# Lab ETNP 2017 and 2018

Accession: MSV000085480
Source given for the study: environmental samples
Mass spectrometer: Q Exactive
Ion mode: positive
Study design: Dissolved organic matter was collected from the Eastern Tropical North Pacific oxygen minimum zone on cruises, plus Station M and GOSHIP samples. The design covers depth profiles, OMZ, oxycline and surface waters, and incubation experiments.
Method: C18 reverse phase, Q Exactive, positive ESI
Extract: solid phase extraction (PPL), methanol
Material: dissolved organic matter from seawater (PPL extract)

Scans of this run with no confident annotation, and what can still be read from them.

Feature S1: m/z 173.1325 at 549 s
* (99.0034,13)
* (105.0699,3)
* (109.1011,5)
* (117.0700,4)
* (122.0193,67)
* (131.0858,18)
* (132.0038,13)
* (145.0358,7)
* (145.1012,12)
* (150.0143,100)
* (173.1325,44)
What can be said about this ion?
The ion is C13H17+. This scan alone may not settle the call. Some main peaks are unassigned, so the spectrum may be mixed.

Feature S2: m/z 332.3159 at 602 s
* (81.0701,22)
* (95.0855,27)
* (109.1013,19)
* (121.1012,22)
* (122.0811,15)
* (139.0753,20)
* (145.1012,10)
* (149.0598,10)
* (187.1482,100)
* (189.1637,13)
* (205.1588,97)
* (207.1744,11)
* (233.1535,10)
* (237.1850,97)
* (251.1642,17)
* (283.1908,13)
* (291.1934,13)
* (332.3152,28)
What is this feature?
Best ion formula, uncertain: C19H42NO3+. This scan alone may not settle the call. Some main peaks are unassigned, so the spectrum may be mixed.

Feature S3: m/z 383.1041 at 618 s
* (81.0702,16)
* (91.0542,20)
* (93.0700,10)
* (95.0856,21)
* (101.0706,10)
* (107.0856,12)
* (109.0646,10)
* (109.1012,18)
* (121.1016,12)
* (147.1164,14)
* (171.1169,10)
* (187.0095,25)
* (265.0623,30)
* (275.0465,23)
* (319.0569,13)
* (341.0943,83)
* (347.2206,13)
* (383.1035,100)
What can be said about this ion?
Mass differences fit C2H2O to 341.0943. Fragments with one fitting formula: 171.1169 C13H15+, 121.1016 C9H13+, 109.1012 C8H13+, 109.0646 C7H9O+, 107.0856 C8H11+, 101.0706 C4H9N2O+, 95.0856 C7H11+, 93.0700 C7H9+, 91.0542 C7H7+, 81.0702 C6H9+.

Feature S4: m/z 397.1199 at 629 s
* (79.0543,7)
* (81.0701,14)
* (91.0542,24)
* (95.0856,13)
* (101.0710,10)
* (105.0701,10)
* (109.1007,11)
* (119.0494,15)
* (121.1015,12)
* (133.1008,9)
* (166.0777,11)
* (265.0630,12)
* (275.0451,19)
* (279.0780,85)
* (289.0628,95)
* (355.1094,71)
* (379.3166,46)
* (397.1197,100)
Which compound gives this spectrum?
Ranked ion formulas (unconfirmed): C21H18FN2O5+, score 0.11. Mass differences fit C2H2O to 355.1094. Fragments with one fitting formula: 133.1008 C10H13+, 121.1015 C9H13+, 105.0701 C8H9+, 101.0710 C4H9N2O+, 95.0856 C7H11+, 91.0542 C7H7+, 81.0701 C6H9+, 79.0543 C6H7+.

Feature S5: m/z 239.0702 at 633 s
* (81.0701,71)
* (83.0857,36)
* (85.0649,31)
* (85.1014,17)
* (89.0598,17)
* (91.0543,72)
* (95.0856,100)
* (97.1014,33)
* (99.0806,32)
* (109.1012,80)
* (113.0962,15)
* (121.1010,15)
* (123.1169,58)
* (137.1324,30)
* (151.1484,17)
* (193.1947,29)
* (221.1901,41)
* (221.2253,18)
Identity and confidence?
Fragments with one fitting formula: 113.0962 C7H13O+, 99.0806 C6H11O+, 97.1014 C7H13+, 91.0543 C7H7+, 89.0598 C4H9O2+, 85.1014 C6H13+, 85.0649 C5H9O+, 83.0857 C6H11+, 81.0701 C6H9+.

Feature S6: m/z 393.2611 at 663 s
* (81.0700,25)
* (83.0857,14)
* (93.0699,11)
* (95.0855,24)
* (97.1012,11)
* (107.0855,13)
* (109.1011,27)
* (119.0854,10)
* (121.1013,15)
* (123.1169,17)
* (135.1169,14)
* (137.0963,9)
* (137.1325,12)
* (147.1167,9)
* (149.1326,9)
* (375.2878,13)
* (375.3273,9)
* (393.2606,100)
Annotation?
Ranked ion formulas (unconfirmed): C21H38NaO5+, score 0.10. Fragments with one fitting formula: 149.1326 C11H17+, 147.1167 C11H15+, 137.1325 C10H17+, 137.0963 C9H13O+, 135.1169 C10H15+, 123.1169 C9H15+, 121.1013 C9H13+, 119.0854 C9H11+, 109.1011 C8H13+, 107.0855 C8H11+, 97.1012 C7H13+, 95.0855 C7H11+, 93.0699 C7H9+, 83.0857 C6H11+, 81.0700 C6H9+.

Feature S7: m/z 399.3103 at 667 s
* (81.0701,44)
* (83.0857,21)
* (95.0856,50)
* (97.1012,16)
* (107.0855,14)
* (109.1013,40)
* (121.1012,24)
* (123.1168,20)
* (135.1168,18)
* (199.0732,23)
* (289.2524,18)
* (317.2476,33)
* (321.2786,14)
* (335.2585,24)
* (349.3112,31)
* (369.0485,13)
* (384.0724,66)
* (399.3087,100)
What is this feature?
Likely formula C23H42O5 ([M+H]+, ion C23H43O5+). Confidence 0.78.
Assigned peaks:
81.0701 C6H9+
83.0857 C6H11+
95.0856 C7H11+
97.1012 C7H13+
107.0855 C8H11+
109.1013 C8H13+
121.1012 C9H13+
123.1168 C9H15+
135.1168 C10H15+
289.2524 C20H33O+
317.2476 C21H33O2+
321.2786 C21H37O2+
335.2585 C21H35O3+
399.3087 C23H43O5+ (precursor)

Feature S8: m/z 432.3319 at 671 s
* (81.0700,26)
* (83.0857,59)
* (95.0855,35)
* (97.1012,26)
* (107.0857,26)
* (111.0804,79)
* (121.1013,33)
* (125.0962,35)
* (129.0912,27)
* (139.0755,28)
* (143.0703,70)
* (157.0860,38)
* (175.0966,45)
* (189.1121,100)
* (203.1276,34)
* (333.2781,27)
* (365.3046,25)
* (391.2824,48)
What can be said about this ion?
Likely formula C23H42O6 ([M+NH4]+, ion C23H46NO6+). Confidence 0.78.
Assigned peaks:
81.0700 C6H9+
83.0857 C6H11+
95.0855 C7H11+
97.1012 C7H13+
107.0857 C8H11+
111.0804 C7H11O+
121.1013 C9H13+
125.0962 C8H13O+
129.0912 C7H13O2+
139.0755 C8H11O2+
143.0703 C7H11O3+
157.0860 C8H13O3+
175.0966 C8H15O4+
189.1121 C9H17O4+
203.1276 C10H19O4+
333.2781 C22H37O2+

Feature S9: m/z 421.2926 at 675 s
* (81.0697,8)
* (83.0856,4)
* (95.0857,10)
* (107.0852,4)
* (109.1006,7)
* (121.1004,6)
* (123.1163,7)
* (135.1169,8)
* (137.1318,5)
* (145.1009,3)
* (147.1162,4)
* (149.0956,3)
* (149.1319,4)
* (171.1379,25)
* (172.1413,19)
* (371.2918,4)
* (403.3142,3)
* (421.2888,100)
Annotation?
Fragments with one fitting formula: 171.1379 C10H19O2+, 145.1009 C11H13+, 135.1169 C10H15+, 107.0852 C8H11+, 95.0857 C7H11+, 83.0856 C6H11+, 81.0697 C6H9+.

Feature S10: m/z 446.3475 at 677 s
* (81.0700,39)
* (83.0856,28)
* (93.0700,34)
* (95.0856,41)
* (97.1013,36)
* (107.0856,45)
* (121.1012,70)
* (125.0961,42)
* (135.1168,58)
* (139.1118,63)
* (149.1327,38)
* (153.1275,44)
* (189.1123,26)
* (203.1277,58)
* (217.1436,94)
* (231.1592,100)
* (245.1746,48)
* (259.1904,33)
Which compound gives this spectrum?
Likely formula C24H44O6 ([M+NH4]+, ion C24H48NO6+). Class: Fatty Acyls. Confidence 0.87.
Assigned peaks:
81.0700 C6H9+
83.0856 C6H11+
93.0700 C7H9+
95.0856 C7H11+
97.1013 C7H13+
107.0856 C8H11+
121.1012 C9H13+
125.0961 C8H13O+
135.1168 C10H15+
139.1118 C9H15O+
149.1327 C11H17+
153.1275 C10H17O+
189.1123 C9H17O4+
203.1277 C10H19O4+
217.1436 C11H21O4+
231.1592 C12H23O4+
245.1746 C13H25O4+
259.1904 C14H27O4+

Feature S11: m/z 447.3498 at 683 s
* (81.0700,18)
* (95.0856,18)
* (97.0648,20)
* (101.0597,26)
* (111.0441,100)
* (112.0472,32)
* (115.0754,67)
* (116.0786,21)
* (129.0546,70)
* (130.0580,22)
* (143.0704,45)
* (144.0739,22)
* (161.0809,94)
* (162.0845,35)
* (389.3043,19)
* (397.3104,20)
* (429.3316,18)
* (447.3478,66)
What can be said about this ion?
Fragments with one fitting formula: 161.0809 C7H13O4+, 143.0704 C7H11O3+, 129.0546 C6H9O3+, 115.0754 C6H11O2+, 111.0441 C6H7O2+, 101.0597 C5H9O2+, 97.0648 C6H9O+, 95.0856 C7H11+, 81.0700 C6H9+.

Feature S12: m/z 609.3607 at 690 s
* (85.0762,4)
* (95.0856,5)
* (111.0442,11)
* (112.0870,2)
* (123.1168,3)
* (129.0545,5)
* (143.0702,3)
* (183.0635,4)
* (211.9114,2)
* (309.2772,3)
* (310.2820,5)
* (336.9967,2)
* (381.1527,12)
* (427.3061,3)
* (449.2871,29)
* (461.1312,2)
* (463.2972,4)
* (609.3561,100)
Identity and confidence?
Ranked ion formulas (unconfirmed): C29H49N6O8+, score 0.09. Fragments with one fitting formula: 143.0702 C7H11O3+, 129.0545 C6H9O3+, 123.1168 C9H15+, 112.0870 C5H10N3+, 111.0442 C6H7O2+, 95.0856 C7H11+, 85.0762 C4H9N2+.

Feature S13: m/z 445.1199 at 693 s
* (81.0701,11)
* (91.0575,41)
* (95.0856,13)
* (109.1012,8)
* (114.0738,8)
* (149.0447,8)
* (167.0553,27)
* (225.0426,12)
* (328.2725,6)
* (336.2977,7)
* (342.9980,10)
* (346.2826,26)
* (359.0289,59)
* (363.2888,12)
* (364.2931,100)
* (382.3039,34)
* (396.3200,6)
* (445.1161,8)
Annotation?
Best ion formula, uncertain: C20H26KN2O5S+. This scan alone may not settle the call. Some main peaks are unassigned, so the spectrum may be mixed.

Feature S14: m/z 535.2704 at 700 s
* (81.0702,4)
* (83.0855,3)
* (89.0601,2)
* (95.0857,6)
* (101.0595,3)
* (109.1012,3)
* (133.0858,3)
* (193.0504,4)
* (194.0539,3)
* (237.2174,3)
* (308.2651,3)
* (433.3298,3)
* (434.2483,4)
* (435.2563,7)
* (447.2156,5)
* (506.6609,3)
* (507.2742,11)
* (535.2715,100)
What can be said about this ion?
Fragments with one fitting formula: 133.0858 C6H13O3+, 109.1012 C8H13+, 101.0595 C5H9O2+, 95.0857 C7H11+, 89.0601 C4H9O2+, 83.0855 C6H11+, 81.0702 C6H9+.

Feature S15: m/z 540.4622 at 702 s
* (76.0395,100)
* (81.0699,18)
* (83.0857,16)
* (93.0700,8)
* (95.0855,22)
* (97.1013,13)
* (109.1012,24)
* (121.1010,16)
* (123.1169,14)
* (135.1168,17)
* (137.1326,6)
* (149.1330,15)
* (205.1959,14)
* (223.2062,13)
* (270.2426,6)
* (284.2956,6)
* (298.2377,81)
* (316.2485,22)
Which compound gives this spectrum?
[M+H]+ of C32H61NO5; a weak lead is CC(C)CCCCCCCCCCCC(=O)OC(CCCCCCCCCC(C)C)CC(=O)NCC(=O)O or something close to it. Class: Carboxylic acids and derivatives. Confidence 0.52.
Candidates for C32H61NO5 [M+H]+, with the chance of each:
CC(C)CCCCCCCCCCCC(=O)OC(CCCCCCCCCC(C)C)CC(=O)NCC(=O)O 36%
2-(8-pentadecanoyloxypentadecanoylamino)acetic acid, CCCCCCCCCCCCCCC(=O)OC(CCCCCCC)CCCCCCC(=O)NCC(=O)O 6%
CC(C)CCCCCCCCCCC(=O)OC(CCCCCCCCCCC(C)C)CC(=O)NCC(=O)O 4%
other 54%
Assigned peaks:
76.0395 C2H6NO2+
81.0699 C6H9+
83.0857 C6H11+
93.0700 C7H9+
95.0855 C7H11+
97.1013 C7H13+
109.1012 C8H13+
121.1010 C9H13+
123.1169 C9H15+
135.1168 C10H15+
137.1326 C10H17+
149.1330 C11H17+
205.1959 C15H25+
223.2062 C15H27O+
270.2426 C16H32NO2+
284.2956 C18H38NO+
298.2377 C17H32NO3+
316.2485 C17H34NO4+

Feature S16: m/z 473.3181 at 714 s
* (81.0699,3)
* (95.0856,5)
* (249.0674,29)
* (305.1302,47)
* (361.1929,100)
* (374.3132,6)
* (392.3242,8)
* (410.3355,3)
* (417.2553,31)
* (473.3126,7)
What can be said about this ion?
Likely formula C29H45O3P ([M+H]+, ion C29H46O3P+). Class: Benzene and substituted derivatives. Confidence 0.90.
Candidates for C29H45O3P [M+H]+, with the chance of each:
CC(C)(C)c1ccc(OP(C)(=O)Oc2ccc(C(C)(C)C)cc2C(C)(C)C)c(C(C)(C)C)c1 25%
bis(2,4-ditert-butylphenyl) methyl phosphite, COP(Oc1ccc(C(C)(C)C)cc1C(C)(C)C)Oc1ccc(C(C)(C)C)cc1C(C)(C)C 14%
Cc1cc(C(C)(C)C)c(OP(O)Oc2ccc(C(C)(C)C)cc2C(C)(C)C)c(C(C)(C)C)c1 11%
other 50%
Assigned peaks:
95.0856 C7H11+
249.0674 C13H14O3P+
305.1302 C17H22O3P+
361.1929 C21H30O3P+
417.2553 C25H38O3P+
473.3126 C29H46O3P+ (precursor)

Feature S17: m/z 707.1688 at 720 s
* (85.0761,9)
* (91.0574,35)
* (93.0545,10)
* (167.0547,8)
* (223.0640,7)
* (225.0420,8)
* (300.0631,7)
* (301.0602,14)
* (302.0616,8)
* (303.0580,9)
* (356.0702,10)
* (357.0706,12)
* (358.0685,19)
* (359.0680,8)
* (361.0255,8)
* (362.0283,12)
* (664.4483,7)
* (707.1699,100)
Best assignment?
Fragments with one fitting formula: 93.0545 C3H9O3+, 85.0761 C4H9N2+.

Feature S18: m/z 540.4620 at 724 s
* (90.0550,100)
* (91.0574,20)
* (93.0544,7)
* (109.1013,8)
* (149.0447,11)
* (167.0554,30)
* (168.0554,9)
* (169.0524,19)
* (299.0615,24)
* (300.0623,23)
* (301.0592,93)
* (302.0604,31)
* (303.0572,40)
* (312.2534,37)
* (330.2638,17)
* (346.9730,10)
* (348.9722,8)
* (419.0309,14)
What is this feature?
[M+H]+ of C32H61NO5; a weak lead is CC(C)CCCCCCCCCCC(=O)OC(CCCCCCCCCCC(C)C)CC(=O)NCC(=O)O or something close to it. Some main peaks are unassigned, so the spectrum may be mixed.

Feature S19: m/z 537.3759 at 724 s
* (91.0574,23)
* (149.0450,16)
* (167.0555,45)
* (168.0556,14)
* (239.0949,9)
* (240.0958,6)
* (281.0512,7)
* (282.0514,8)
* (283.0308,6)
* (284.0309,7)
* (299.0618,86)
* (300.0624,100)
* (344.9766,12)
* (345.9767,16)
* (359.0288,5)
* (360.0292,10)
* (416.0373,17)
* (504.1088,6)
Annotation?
Reads as siloxane background ion. Confidence 0.95.

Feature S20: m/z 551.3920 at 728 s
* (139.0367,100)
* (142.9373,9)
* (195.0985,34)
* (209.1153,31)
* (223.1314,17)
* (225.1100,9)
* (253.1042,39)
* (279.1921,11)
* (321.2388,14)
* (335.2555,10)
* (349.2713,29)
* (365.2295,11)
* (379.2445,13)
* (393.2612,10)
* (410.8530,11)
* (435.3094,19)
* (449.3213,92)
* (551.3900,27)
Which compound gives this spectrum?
Best ion formula, uncertain: C30H56NaO7+. Another ion of the same compound would help confirm this. Confidence 0.79.
Assigned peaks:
139.0367 C5H8NaO3+
195.0985 C9H16NaO3+
209.1153 C10H18NaO3+
223.1314 C11H20NaO3+
225.1100 C10H18NaO4+
253.1042 C11H18NaO5+
335.2555 C19H36NaO3+
349.2713 C20H38NaO3+
365.2295 C19H34NaO5+
393.2612 C21H38NaO5+
435.3094 C24H44NaO5+
551.3900 C30H56NaO7+ (precursor)

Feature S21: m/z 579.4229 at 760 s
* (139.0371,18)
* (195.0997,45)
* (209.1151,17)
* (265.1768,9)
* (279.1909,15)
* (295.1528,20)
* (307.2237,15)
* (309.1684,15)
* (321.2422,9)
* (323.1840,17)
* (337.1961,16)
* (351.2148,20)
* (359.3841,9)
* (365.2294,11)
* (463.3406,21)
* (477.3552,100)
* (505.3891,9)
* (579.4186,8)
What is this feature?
Ranked ion formulas (unconfirmed): C32H60NaO7+, score 0.19.

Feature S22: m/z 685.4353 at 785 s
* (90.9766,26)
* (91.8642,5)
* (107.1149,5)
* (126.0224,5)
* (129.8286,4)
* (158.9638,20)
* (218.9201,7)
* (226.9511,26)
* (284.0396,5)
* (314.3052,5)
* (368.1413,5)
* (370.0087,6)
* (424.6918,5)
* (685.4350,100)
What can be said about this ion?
The ion is C42H63NaO4P+. Another ion of the same compound would help confirm this.
